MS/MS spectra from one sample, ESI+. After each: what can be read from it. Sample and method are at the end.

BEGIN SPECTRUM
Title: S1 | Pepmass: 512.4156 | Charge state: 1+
327.1992 : 100 C14H31O8+
283.1741 : 64 C12H27O7+
85.1010 : 49 C6H13+
512.4104 : 48 C26H58NO8+ precursor
239.1450 : 35
412.0442 : 32
495.3908 : 23 C26H55O8+ (NH3 lost)
241.0376 : 15
411.2979 : 10
177.9383 : 7
231.9455 : 5
498.0699 : 4
412.1127 : 4
327.2728 : 4
239.1856 : 3
END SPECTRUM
Tentatively Dodecylheptaglycol, CCCCCCCCCCCCOCCOCCOCCOCCOCCOCCOCCO or a related isomer (C26H54O8, [M+NH4]+). It comes off at 7.0 min.
Chance of each structure for C26H54O8 [M+NH4]+: Dodecylheptaglycol, CCCCCCCCCCCCOCCOCCOCCOCCOCCOCCOCCO, p=0.60; not listed, p=0.40

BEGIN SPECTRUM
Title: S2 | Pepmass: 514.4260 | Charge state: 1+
119.0843 : 100 C9H11+
69.0690 : 84 C5H9+
133.1000 : 56 C10H13+
514.4221 : 49 C33H56NO3+ precursor
67.0535 : 44 C5H7+
185.1891 : 43 C12H25O+
55.0545 : 42 C4H7+
97.0650 : 37 C6H9O+
124.0739 : 35
72.0431 : 33
46.0358 : 32
109.1021 : 31
83.0844 : 27 C6H11+
245.2294 : 23
81.0327 : 23 C5H5O+
178.1239 : 21
123.0785 : 20
169.1025 : 18
88.0375 : 13
124.0846 : 13
162.1347 : 12
121.1000 : 11 C9H13+
74.0580 : 10
263.2423 : 8
161.1290 : 7
79.0541 : 6 C6H7+
46.0491 : 6
119.1419 : 6
END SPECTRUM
Tentative composition C33H56NO3+. It comes off at 7.0 min.

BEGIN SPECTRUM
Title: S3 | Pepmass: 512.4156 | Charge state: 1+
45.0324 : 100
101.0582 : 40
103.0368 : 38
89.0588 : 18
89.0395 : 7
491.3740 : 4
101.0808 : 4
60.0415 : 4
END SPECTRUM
Tentative composition C26H58NO8+. This scan alone may not settle the call. It comes off at 8.8 min.

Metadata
Organism or sample type: Thapsia garganica
Preparation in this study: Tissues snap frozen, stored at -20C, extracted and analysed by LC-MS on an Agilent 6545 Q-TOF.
Data set: Thapsia Chemical Defense
